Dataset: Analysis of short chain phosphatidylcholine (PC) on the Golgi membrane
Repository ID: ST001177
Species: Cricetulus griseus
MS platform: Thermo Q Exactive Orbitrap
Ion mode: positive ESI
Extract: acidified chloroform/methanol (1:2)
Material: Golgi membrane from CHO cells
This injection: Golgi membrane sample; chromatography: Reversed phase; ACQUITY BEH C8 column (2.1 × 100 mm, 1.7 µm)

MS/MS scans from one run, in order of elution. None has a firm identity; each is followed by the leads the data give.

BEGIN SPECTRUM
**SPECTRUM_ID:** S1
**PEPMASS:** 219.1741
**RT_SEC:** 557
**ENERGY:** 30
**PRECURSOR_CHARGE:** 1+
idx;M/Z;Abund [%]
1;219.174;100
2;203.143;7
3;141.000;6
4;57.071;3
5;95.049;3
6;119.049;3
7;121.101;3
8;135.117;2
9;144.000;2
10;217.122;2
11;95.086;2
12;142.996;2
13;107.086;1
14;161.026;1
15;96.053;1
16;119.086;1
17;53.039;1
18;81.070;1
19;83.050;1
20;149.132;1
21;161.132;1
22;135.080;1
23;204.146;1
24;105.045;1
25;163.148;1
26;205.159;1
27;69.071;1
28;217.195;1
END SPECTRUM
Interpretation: Likely formula C15H22O ([M+H]+, ion C15H23O+). Likely class: Prenol lipids.
Structure candidates for C15H22O [M+H]+, most likely first: beta-Sinensal, C=CC(=C)CCC=C(C)CCC=C(C)C=O, p=47% | alpha-Sinensal, C=CC(C)=CCC=C(C)CCC=C(C)C=O, p=18% | none of these, p=35%
Assigned peaks: 53.039 = C4H5+ | 57.071 = C4H9+ | 69.071 = C5H9+ | 81.070 = C6H9+ | 83.050 = C5H7O+ | 95.049 = C6H7O+ | 95.086 = C7H11+ | 107.086 = C8H11+ | 119.049 = C8H7O+ | 119.086 = C9H11+ | 121.101 = C9H13+ (loss of C6H10O) | 135.080 = C9H11O+ (loss of C6H12) | 135.117 = C10H15+ (loss of C5H8O) | 149.132 = C11H17+ (loss of C4H6O) | 161.132 = C12H17+ (loss of C3H6O) | 163.148 = C12H19+ (loss of C3H4O) | 203.143 = C14H19O+ (loss of CH4) | 205.159 = C14H21O+ (loss of CH2) | 219.174 = precursor

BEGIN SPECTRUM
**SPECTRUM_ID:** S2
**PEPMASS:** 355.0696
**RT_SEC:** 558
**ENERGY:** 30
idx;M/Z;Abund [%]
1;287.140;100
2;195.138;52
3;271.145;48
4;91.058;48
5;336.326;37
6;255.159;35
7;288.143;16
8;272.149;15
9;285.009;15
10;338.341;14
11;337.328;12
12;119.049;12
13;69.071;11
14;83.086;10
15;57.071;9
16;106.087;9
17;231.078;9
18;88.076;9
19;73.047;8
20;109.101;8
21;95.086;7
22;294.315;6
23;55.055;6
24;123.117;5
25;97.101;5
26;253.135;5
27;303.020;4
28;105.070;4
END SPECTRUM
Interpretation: Fragments with one fitting formula: 109.101 C8H13+, 106.087 C4H12NO2+, 97.101 C7H13+, 95.086 C7H11+, 88.076 C4H10NO+, 83.086 C6H11+, 69.071 C5H9+. The spectrum may be mixed.

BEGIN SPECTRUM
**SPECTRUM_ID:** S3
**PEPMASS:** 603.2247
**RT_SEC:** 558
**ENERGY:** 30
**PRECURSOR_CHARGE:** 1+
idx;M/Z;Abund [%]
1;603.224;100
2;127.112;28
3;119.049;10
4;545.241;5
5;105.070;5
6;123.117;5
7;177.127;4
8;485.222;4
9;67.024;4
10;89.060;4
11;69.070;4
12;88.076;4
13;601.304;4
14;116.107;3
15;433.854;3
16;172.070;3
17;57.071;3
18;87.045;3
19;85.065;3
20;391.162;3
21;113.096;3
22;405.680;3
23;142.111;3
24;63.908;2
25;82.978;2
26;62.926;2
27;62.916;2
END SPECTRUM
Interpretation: Fragments with one fitting formula: 127.112 C8H15O+, 116.107 C6H14NO+, 113.096 C7H13O+, 105.070 C8H9+, 89.060 C4H9O2+, 88.076 C4H10NO+, 87.045 C4H7O2+, 85.065 C5H9O+, 69.070 C5H9+. Ranked ion formulas (unconfirmed): C19H41N4NaO14P+ (score 0.16, explains 83%).

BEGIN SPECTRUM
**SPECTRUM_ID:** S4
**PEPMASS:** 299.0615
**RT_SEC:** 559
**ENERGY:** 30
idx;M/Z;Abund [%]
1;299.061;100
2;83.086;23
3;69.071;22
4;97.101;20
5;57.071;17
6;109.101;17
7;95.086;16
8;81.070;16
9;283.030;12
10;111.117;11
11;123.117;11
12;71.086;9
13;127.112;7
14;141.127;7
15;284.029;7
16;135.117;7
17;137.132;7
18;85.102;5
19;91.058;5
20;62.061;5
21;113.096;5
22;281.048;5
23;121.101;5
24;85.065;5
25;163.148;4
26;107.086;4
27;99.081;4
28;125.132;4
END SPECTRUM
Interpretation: Ranked ion formulas (unconfirmed): C13H16ClN2O2S+ (score 0.73, explains 78%); C12H16N2O3PS+ (score 0.10, explains 78%). If right, neutral C13H15ClN2O2S, [M+H]+. If C13H16ClN2O2S+: fragments: 283.030 C12H12ClN2O2S+, 135.117 C10H15+, 121.101 C9H13+, 113.096 C7H13O+, 109.101 C8H13+, 107.086 C8H11+, 99.081 C6H11O+, 97.101 C7H13+, 95.086 C7H11+, 91.058 C4H11S+, 85.102 C6H13+, 85.065 C5H9O+, 83.086 C6H11+, 81.070 C6H9+, 71.086 C5H11+, 69.071 C5H9+, 62.061 C2H8NO+, 57.071 C4H9+. The spectrum may be mixed.

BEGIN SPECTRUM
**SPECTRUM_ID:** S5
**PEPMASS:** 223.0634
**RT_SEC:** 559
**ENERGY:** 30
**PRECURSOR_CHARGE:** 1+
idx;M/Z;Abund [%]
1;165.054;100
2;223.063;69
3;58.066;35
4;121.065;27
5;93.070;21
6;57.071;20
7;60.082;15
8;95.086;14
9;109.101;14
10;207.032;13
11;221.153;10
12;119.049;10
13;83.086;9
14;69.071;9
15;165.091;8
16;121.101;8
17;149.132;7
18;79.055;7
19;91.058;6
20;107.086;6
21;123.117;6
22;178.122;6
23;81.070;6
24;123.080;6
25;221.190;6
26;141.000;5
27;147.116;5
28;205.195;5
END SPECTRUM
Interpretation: Fragments with one fitting formula: 121.065 C8H9O+, 107.086 C8H11+, 95.086 C7H11+, 93.070 C7H9+, 83.086 C6H11+, 81.070 C6H9+, 79.055 C6H7+, 69.071 C5H9+.

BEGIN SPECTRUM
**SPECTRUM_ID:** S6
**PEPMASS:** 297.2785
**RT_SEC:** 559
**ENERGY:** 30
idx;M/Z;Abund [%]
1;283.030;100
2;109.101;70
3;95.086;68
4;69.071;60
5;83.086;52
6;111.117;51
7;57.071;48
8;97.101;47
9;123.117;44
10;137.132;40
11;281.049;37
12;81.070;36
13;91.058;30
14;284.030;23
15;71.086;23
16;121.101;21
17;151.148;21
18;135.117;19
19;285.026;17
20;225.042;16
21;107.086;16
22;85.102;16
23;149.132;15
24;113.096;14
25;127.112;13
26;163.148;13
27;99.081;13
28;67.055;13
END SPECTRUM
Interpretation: Likely formula C19H36O2 ([M+H]+, ion C19H37O2+). The spectrum may be mixed.
Assigned peaks: 57.071 = C4H9+ | 67.055 = C5H7+ | 69.071 = C5H9+ | 71.086 = C5H11+ | 81.070 = C6H9+ | 83.086 = C6H11+ | 85.102 = C6H13+ | 95.086 = C7H11+ | 97.101 = C7H13+ | 99.081 = C6H11O+ | 107.086 = C8H11+ | 109.101 = C8H13+ | 111.117 = C8H15+ | 113.096 = C7H13O+ | 121.101 = C9H13+ | 127.112 = C8H15O+ | 135.117 = C10H15+ | 137.132 = C10H17+ | 149.132 = C11H17+ | 151.148 = C11H19+ | 163.148 = C12H19+

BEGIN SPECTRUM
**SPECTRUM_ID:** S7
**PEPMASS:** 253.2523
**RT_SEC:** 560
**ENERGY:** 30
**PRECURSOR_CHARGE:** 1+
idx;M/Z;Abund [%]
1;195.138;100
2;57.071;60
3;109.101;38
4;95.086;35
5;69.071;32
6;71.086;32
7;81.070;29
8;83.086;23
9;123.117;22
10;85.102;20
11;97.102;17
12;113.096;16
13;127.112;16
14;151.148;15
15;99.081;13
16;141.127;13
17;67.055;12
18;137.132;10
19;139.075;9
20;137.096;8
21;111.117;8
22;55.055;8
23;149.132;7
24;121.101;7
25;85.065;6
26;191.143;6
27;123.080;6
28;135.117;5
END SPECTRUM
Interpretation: Ion formula C17H33O+; adduct and structure open.
Assigned peaks: 55.055 = C4H7+ | 57.071 = C4H9+ | 67.055 = C5H7+ | 69.071 = C5H9+ | 71.086 = C5H11+ | 81.070 = C6H9+ | 83.086 = C6H11+ | 85.065 = C5H9O+ | 85.102 = C6H13+ | 95.086 = C7H11+ | 97.102 = C7H13+ | 99.081 = C6H11O+ | 109.101 = C8H13+ | 111.117 = C8H15+ | 113.096 = C7H13O+ | 121.101 = C9H13+ | 127.112 = C8H15O+ | 135.117 = C10H15+ | 137.132 = C10H17+ | 141.127 = C9H17O+ | 151.148 = C11H19+

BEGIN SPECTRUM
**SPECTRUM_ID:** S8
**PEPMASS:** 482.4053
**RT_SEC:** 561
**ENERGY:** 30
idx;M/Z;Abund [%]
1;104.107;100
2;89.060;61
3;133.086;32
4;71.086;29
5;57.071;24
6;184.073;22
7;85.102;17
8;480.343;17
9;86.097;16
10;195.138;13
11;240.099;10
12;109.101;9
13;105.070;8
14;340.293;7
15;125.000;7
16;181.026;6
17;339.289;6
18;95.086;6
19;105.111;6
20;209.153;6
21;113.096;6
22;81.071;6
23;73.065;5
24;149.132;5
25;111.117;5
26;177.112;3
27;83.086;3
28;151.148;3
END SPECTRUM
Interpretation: Tentative composition C25H56NO7+. This spectrum alone may not be enough to confirm it.
Assigned peaks: 57.071 = C4H9+ | 71.086 = C5H11+ | 73.065 = C4H9O+ | 81.071 = C6H9+ | 85.102 = C6H13+ | 95.086 = C7H11+ | 105.070 = C8H9+ | 109.101 = C8H13+ | 111.117 = C8H15+ | 113.096 = C7H13O+ | 149.132 = C11H17+ | 195.138 = C12H19O2+

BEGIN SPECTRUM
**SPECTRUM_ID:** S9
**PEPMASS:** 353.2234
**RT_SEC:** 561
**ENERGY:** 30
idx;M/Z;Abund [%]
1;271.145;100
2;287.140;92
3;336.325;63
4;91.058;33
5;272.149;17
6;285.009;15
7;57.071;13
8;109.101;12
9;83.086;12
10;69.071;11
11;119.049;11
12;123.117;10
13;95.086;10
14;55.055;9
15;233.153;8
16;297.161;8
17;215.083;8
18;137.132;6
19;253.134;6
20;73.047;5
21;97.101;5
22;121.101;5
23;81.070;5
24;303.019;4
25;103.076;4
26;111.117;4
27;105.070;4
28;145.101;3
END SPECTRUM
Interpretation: Fragments with one fitting formula: 137.132 C10H17+, 121.101 C9H13+, 109.101 C8H13+, 97.101 C7H13+, 95.086 C7H11+, 83.086 C6H11+, 69.071 C5H9+.

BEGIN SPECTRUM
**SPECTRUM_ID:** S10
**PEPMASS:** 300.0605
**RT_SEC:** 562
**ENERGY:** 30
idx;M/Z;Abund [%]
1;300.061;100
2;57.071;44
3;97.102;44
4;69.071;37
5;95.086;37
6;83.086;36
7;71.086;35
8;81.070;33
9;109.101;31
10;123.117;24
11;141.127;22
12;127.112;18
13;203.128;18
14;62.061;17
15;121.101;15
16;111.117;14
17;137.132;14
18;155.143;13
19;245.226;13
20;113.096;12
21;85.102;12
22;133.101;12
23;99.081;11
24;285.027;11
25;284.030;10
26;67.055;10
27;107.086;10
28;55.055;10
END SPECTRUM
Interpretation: Fragments with one fitting formula: 99.081 C6H11O+, 97.102 C7H13+, 95.086 C7H11+, 85.102 C6H13+, 83.086 C6H11+, 81.070 C6H9+, 71.086 C5H11+, 69.071 C5H9+, 67.055 C5H7+. The spectrum may be mixed.

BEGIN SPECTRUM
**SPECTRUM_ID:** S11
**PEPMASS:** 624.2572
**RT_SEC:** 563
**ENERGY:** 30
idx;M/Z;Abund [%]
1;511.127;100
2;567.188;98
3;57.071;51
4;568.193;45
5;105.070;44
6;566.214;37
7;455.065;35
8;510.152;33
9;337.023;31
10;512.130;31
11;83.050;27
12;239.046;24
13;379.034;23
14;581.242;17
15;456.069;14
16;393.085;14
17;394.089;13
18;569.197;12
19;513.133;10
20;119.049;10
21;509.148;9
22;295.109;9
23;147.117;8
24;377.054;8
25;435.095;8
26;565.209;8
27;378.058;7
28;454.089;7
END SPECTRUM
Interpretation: Fragments with one fitting formula: 147.117 C11H15+, 105.070 C8H9+, 83.050 C5H7O+.

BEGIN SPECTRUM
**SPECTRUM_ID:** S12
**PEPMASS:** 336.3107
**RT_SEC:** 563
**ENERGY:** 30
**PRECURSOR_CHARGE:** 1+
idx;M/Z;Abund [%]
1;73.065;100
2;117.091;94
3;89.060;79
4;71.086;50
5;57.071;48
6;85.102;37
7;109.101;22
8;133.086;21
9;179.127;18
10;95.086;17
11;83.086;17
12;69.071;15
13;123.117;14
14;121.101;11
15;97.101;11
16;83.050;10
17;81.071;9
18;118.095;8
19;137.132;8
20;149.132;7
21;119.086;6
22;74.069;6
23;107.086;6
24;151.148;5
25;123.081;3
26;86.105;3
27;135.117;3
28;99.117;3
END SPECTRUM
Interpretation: Tentatively Triethylene Glycol Monododecyl Ether, CCCCCCCCCCCCOCCOCCOCCO or a related isomer (C18H38O4, [M+NH4]+). This spectrum alone may not be enough to confirm it.
Structure candidates for C18H38O4 [M+NH4]+, most likely first: Triethylene Glycol Monododecyl Ether, CCCCCCCCCCCCOCCOCCOCCO, p=32% | none of these, p=68%
Assigned peaks: 57.071 = C4H9+ | 69.071 = C5H9+ | 71.086 = C5H11+ | 73.065 = C4H9O+ | 81.071 = C6H9+ | 83.050 = C5H7O+ | 83.086 = C6H11+ | 85.102 = C6H13+ | 95.086 = C7H11+ | 97.101 = C7H13+ | 107.086 = C8H11+ | 109.101 = C8H13+ | 117.091 = C6H13O2+ | 119.086 = C9H11+ | 121.101 = C9H13+ | 137.132 = C10H17+ | 149.132 = C11H17+ | 151.148 = C11H19+ | 179.127 = C8H19O4+

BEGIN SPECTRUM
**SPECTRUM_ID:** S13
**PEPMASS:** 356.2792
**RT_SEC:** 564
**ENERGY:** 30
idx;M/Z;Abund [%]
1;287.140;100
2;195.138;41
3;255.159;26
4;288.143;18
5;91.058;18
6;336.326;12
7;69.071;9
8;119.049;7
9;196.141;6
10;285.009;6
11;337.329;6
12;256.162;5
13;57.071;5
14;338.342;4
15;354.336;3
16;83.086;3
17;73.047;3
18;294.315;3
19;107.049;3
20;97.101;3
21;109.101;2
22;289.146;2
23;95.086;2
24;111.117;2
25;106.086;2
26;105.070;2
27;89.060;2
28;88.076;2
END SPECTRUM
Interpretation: Likely formula C20H34O4 ([M+NH4]+, ion C20H38NO4+). The spectrum may be mixed.

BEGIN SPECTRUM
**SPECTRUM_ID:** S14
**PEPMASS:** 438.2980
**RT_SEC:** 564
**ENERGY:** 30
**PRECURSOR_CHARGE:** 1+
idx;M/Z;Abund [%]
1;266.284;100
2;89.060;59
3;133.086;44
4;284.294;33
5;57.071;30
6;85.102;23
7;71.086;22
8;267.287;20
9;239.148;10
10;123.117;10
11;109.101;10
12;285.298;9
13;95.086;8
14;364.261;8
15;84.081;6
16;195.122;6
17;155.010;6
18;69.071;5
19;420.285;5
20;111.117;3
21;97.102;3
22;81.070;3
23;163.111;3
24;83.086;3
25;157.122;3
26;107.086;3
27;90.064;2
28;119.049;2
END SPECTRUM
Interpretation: Ion formula C21H45NO6P+; adduct and structure open. Likely class: Glycerophospholipids. The spectrum may be mixed.
Assigned peaks: 57.071 = C4H9+ | 69.071 = C5H9+ | 71.086 = C5H11+ | 84.081 = C5H10N+ | 85.102 = C6H13+ | 95.086 = C7H11+ | 109.101 = C8H13+ | 155.010 = C3H8O5P+ | 284.294 = C18H38NO+ | 364.261 = C18H39NO4P+ (loss of C3H6O2)

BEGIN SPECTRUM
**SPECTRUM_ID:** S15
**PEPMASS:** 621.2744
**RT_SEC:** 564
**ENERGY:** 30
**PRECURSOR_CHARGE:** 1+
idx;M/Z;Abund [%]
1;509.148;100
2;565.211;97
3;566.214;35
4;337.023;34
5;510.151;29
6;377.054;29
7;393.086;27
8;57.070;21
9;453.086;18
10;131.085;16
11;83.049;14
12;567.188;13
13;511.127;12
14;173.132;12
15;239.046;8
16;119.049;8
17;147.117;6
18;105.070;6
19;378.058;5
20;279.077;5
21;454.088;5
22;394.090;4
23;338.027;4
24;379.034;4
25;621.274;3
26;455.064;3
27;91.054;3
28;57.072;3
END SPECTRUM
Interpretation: Fragments with one fitting formula: 173.132 C13H17+, 147.117 C11H15+, 131.085 C10H11+, 105.070 C8H9+, 83.049 C5H7O+, 57.070 C4H9+.

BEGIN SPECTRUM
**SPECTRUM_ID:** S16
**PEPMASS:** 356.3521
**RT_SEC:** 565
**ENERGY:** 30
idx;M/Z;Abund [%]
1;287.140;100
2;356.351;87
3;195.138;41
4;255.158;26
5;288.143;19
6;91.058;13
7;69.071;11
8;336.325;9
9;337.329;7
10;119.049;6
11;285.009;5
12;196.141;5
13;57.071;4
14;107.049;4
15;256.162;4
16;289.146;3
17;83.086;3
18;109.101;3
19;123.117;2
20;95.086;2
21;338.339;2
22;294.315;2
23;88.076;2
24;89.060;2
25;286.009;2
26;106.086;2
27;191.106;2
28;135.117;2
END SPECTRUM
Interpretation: Tentative composition C22H46NO2+. Some main peaks are unassigned, so the spectrum may be mixed.

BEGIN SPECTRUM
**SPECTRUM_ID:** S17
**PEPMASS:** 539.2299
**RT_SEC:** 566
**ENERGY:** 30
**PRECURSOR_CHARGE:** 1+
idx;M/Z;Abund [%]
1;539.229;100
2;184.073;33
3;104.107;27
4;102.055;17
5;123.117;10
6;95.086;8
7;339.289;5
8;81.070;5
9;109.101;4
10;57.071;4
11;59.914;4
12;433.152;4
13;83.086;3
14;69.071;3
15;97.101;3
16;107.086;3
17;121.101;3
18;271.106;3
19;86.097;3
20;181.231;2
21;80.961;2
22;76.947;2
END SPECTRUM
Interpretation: Fragments with one fitting formula: 121.101 C9H13+, 109.101 C8H13+, 107.086 C8H11+, 104.107 C5H14NO+, 102.055 C4H8NO2+, 97.101 C7H13+, 95.086 C7H11+, 86.097 C5H12N+, 83.086 C6H11+, 81.070 C6H9+, 69.071 C5H9+, 57.071 C4H9+.

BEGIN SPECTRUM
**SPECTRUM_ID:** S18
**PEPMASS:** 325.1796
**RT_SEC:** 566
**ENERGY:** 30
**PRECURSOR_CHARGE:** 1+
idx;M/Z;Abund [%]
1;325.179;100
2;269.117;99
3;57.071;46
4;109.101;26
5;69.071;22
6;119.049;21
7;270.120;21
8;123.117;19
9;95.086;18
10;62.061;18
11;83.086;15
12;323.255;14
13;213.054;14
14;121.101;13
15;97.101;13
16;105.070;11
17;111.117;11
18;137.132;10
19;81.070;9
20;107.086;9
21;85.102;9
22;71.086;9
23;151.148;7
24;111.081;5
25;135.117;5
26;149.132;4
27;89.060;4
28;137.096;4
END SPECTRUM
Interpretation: Tentative composition C21H25O3+.
Assigned peaks: 57.071 = C4H9+ | 69.071 = C5H9+ | 71.086 = C5H11+ | 81.070 = C6H9+ | 83.086 = C6H11+ | 85.102 = C6H13+ | 95.086 = C7H11+ | 97.101 = C7H13+ | 105.070 = C8H9+ | 107.086 = C8H11+ | 109.101 = C8H13+ | 111.081 = C7H11O+ | 111.117 = C8H15+ | 119.049 = C8H7O+ | 121.101 = C9H13+ | 135.117 = C10H15+ | 137.096 = C9H13O+ | 137.132 = C10H17+ | 149.132 = C11H17+ | 151.148 = C11H19+ | 325.179 = precursor

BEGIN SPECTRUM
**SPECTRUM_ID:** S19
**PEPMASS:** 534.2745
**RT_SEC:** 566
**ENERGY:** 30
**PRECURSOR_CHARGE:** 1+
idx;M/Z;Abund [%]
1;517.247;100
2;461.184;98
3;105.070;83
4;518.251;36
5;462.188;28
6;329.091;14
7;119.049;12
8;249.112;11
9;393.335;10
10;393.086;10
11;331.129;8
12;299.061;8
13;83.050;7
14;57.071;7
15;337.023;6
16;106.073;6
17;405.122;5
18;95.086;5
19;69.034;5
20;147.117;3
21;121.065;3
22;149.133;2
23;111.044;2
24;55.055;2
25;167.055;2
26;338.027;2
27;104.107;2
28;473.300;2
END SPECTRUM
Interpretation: Fragments with one fitting formula: 105.070 C8H9+, 83.050 C5H7O+.
